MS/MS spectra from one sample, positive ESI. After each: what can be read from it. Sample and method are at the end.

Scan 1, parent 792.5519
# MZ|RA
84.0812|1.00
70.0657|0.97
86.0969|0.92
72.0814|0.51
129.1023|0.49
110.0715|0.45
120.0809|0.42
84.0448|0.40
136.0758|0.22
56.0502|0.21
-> Tentative composition C45H79NO8P+. It comes off at 6.1 min.

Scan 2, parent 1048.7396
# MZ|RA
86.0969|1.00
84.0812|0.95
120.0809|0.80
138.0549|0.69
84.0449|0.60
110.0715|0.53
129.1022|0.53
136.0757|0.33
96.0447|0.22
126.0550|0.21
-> Low-mass fragments fit 138.0549 C7H8NO2+, 136.0757 C8H10NO+, 129.1022 C6H13N2O+, 120.0809 C8H10N+, 110.0715 C5H8N3+, 86.0969 C5H12N+, 84.0812 C5H10N+, 84.0449 C4H6NO+. It comes off at 5.8 min.

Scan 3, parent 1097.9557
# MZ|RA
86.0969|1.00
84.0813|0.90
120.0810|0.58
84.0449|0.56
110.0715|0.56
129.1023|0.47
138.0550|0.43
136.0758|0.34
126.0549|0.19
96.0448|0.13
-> Low-mass fragments fit 138.0550 C7H8NO2+, 136.0758 C8H10NO+, 129.1023 C6H13N2O+, 120.0810 C8H10N+, 110.0715 C5H8N3+, 86.0969 C5H12N+, 84.0813 C5H10N+, 84.0449 C4H6NO+. It comes off at 5.8 min.

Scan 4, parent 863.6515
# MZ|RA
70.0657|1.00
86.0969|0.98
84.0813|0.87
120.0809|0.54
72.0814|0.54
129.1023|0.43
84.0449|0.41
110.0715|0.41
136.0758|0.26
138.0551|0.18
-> Low-mass fragments fit 138.0551 C7H8NO2+, 136.0758 C8H10NO+, 129.1023 C6H13N2O+, 120.0809 C8H10N+, 110.0715 C5H8N3+, 86.0969 C5H12N+, 84.0813 C5H10N+, 84.0449 C4H6NO+. It comes off at 5.9 min.

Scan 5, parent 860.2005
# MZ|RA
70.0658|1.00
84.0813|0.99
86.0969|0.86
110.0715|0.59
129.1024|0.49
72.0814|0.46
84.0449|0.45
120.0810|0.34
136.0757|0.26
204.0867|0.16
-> Low-mass fragments fit 136.0757 C8H10NO+, 129.1024 C6H13N2O+, 120.0810 C8H10N+, 110.0715 C5H8N3+, 86.0969 C5H12N+, 84.0813 C5H10N+, 84.0449 C4H6NO+. It comes off at 6.2 min.

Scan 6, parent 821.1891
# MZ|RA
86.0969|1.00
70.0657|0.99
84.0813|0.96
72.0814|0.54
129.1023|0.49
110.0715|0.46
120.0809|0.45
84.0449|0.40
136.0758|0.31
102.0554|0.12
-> Low-mass fragments fit 136.0758 C8H10NO+, 129.1023 C6H13N2O+, 120.0809 C8H10N+, 110.0715 C5H8N3+, 102.0554 C4H8NO2+, 86.0969 C5H12N+, 84.0813 C5H10N+, 84.0449 C4H6NO+. It comes off at 6.1 min.

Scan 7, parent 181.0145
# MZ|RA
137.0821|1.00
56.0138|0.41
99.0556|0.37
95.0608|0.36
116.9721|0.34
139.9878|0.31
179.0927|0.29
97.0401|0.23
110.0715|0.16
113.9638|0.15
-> No annotation. It comes off at 4.9 min.

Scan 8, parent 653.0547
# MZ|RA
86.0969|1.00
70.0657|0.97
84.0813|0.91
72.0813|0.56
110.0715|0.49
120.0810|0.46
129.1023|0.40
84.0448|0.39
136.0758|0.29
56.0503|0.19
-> Low-mass fragments fit 136.0758 C8H10NO+, 129.1023 C6H13N2O+, 120.0810 C8H10N+, 110.0715 C5H8N3+, 86.0969 C5H12N+, 84.0813 C5H10N+, 84.0448 C4H6NO+. It comes off at 6.0 min.

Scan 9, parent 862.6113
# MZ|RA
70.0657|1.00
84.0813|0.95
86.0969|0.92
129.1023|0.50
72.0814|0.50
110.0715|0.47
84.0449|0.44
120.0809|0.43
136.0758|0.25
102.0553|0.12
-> Low-mass fragments fit 136.0758 C8H10NO+, 129.1023 C6H13N2O+, 120.0809 C8H10N+, 110.0715 C5H8N3+, 102.0553 C4H8NO2+, 86.0969 C5H12N+, 84.0813 C5H10N+, 84.0449 C4H6NO+. It comes off at 6.0 min.

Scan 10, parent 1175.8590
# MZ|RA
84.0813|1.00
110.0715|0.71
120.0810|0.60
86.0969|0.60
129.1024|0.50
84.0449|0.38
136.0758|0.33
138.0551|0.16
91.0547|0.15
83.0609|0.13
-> Low-mass fragments fit 138.0551 C7H8NO2+, 136.0758 C8H10NO+, 129.1024 C6H13N2O+, 120.0810 C8H10N+, 110.0715 C5H8N3+, 86.0969 C5H12N+, 84.0813 C5H10N+, 84.0449 C4H6NO+. It comes off at 6.2 min.

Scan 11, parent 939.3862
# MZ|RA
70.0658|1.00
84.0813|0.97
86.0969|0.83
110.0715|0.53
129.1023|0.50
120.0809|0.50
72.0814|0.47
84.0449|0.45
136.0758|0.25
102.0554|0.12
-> Low-mass fragments fit 136.0758 C8H10NO+, 129.1023 C6H13N2O+, 120.0809 C8H10N+, 110.0715 C5H8N3+, 102.0554 C4H8NO2+, 86.0969 C5H12N+, 84.0813 C5H10N+, 84.0449 C4H6NO+. It comes off at 6.1 min.

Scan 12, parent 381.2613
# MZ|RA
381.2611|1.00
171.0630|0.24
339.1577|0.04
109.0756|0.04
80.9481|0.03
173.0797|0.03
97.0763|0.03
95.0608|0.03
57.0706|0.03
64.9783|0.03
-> Low-mass fragments fit 97.0763 C5H9N2+, 95.0608 C5H7N2+. It comes off at 5.4 min.

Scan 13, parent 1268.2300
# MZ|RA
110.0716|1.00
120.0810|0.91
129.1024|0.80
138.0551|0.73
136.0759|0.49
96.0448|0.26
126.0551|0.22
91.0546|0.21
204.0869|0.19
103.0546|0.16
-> Low-mass fragments fit 138.0551 C7H8NO2+, 136.0759 C8H10NO+, 129.1024 C6H13N2O+, 126.0551 C6H8NO2+, 120.0810 C8H10N+, 110.0716 C5H8N3+, 96.0448 C5H6NO+, 91.0546 C7H7+. It comes off at 6.0 min.

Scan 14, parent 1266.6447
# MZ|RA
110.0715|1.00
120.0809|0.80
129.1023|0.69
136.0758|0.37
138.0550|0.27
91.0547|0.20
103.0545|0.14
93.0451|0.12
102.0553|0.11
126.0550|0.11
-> Low-mass fragments fit 138.0550 C7H8NO2+, 136.0758 C8H10NO+, 129.1023 C6H13N2O+, 120.0809 C8H10N+, 110.0715 C5H8N3+, 103.0545 C8H7+, 93.0451 C5H5N2+, 91.0547 C7H7+. It comes off at 6.1 min.

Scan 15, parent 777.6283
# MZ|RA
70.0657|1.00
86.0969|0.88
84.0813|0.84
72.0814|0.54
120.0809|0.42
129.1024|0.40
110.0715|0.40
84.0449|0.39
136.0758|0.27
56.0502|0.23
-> Low-mass fragments fit 136.0758 C8H10NO+, 129.1024 C6H13N2O+, 120.0809 C8H10N+, 110.0715 C5H8N3+, 86.0969 C5H12N+, 84.0813 C5H10N+, 84.0449 C4H6NO+. It comes off at 6.0 min.

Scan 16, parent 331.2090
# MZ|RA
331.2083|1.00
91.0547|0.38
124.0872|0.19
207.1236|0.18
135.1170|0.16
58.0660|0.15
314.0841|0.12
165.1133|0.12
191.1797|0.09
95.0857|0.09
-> Low-mass fragments fit 165.1133 C8H13N4+, 135.1170 C10H15+, 124.0872 C6H10N3+, 95.0857 C7H11+, 91.0547 C7H7+. It comes off at 5.5 min.

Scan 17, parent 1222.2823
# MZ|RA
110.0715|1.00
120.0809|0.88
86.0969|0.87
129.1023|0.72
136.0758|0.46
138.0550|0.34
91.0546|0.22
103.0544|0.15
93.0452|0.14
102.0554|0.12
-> Low-mass fragments fit 138.0550 C7H8NO2+, 136.0758 C8H10NO+, 129.1023 C6H13N2O+, 120.0809 C8H10N+, 110.0715 C5H8N3+, 103.0544 C8H7+, 91.0546 C7H7+, 86.0969 C5H12N+. It comes off at 6.1 min.

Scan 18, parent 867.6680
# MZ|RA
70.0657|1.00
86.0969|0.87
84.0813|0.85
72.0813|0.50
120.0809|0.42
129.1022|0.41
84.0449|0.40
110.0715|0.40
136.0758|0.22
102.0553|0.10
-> Low-mass fragments fit 136.0758 C8H10NO+, 129.1022 C6H13N2O+, 120.0809 C8H10N+, 110.0715 C5H8N3+, 102.0553 C4H8NO2+, 86.0969 C5H12N+, 84.0813 C5H10N+, 84.0449 C4H6NO+. It comes off at 6.0 min.

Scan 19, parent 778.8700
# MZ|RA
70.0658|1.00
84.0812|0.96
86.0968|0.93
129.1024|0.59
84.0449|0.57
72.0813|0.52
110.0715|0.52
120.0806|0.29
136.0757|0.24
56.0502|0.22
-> Low-mass fragments fit 136.0757 C8H10NO+, 129.1024 C6H13N2O+, 120.0806 C8H10N+, 110.0715 C5H8N3+, 86.0968 C5H12N+, 84.0812 C5H10N+, 84.0449 C4H6NO+. It comes off at 6.2 min.

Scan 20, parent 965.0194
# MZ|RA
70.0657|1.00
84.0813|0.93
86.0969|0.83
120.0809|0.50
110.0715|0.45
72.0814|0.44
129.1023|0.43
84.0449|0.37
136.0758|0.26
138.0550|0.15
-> Low-mass fragments fit 138.0550 C7H8NO2+, 136.0758 C8H10NO+, 129.1023 C6H13N2O+, 120.0809 C8H10N+, 110.0715 C5H8N3+, 86.0969 C5H12N+, 84.0813 C5H10N+, 84.0449 C4H6NO+. It comes off at 6.0 min.

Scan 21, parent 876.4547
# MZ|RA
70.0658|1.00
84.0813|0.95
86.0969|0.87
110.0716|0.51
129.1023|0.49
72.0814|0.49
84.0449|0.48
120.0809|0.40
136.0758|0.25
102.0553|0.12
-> Low-mass fragments fit 136.0758 C8H10NO+, 129.1023 C6H13N2O+, 120.0809 C8H10N+, 110.0716 C5H8N3+, 102.0553 C4H8NO2+, 86.0969 C5H12N+, 84.0813 C5H10N+, 84.0449 C4H6NO+. It comes off at 6.1 min.

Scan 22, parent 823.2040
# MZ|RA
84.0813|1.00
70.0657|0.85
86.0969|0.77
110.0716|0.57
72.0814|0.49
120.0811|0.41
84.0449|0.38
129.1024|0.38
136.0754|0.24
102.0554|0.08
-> Low-mass fragments fit 136.0754 C8H10NO+, 129.1024 C6H13N2O+, 120.0811 C8H10N+, 110.0716 C5H8N3+, 102.0554 C4H8NO2+, 86.0969 C5H12N+, 84.0813 C5H10N+, 84.0449 C4H6NO+. It comes off at 6.2 min.

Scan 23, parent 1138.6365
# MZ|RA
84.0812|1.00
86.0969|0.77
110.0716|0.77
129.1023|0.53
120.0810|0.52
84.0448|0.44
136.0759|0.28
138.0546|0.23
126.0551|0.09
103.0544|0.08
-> Low-mass fragments fit 138.0546 C7H8NO2+, 136.0759 C8H10NO+, 129.1023 C6H13N2O+, 120.0810 C8H10N+, 110.0716 C5H8N3+, 86.0969 C5H12N+, 84.0812 C5H10N+, 84.0448 C4H6NO+. It comes off at 6.3 min.

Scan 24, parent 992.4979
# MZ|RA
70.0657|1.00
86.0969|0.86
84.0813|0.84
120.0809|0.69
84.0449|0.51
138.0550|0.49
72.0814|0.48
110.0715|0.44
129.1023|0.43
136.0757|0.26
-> Low-mass fragments fit 138.0550 C7H8NO2+, 136.0757 C8H10NO+, 129.1023 C6H13N2O+, 120.0809 C8H10N+, 110.0715 C5H8N3+, 86.0969 C5H12N+, 84.0813 C5H10N+, 84.0449 C4H6NO+. It comes off at 5.8 min.

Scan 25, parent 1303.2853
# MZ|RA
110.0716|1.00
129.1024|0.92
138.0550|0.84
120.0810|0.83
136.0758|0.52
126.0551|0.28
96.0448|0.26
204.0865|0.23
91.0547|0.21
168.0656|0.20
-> Low-mass fragments fit 138.0550 C7H8NO2+, 136.0758 C8H10NO+, 129.1024 C6H13N2O+, 126.0551 C6H8NO2+, 120.0810 C8H10N+, 110.0716 C5H8N3+, 96.0448 C5H6NO+, 91.0547 C7H7+. It comes off at 6.0 min.

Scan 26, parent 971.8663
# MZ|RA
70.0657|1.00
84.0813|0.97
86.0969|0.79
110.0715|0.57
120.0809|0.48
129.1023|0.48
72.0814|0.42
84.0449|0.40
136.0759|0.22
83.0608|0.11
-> Low-mass fragments fit 136.0759 C8H10NO+, 129.1023 C6H13N2O+, 120.0809 C8H10N+, 110.0715 C5H8N3+, 86.0969 C5H12N+, 84.0813 C5H10N+, 84.0449 C4H6NO+, 83.0608 C4H7N2+. It comes off at 6.2 min.

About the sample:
Organism or sample type: Mus musculus
Instrument: Q Exactive
Sample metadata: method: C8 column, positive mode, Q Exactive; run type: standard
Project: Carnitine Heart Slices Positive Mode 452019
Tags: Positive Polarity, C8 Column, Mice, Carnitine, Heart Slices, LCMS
